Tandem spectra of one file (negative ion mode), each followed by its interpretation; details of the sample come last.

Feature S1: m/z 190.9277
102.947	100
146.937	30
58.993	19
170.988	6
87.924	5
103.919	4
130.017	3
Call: Likely inorganic or metal-containing ion. Confidence 0.80. It comes off at 1066 s. Energy setting: 30.

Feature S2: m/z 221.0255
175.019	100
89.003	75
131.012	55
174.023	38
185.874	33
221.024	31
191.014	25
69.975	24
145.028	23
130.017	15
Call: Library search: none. No confident formula. Mass differences fit CH2O to 191.014, CH2O2 to 175.019. It comes off at 1067 s. Energy setting: 30.

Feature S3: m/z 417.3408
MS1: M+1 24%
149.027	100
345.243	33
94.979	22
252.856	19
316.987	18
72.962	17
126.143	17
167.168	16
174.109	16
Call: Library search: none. Ranked ion formulas (unconfirmed): C24H49O3S-, score 0.21. It comes off at 1067 s. Energy setting: 30.

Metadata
Sample origin: Homo sapiens
Acquired on: Agilent 6545 QTOF
Extract: 80% methanol
Material: breast cancer cells
Genotype: control (empty vector)
Strain: MDA-MB-231
Sample: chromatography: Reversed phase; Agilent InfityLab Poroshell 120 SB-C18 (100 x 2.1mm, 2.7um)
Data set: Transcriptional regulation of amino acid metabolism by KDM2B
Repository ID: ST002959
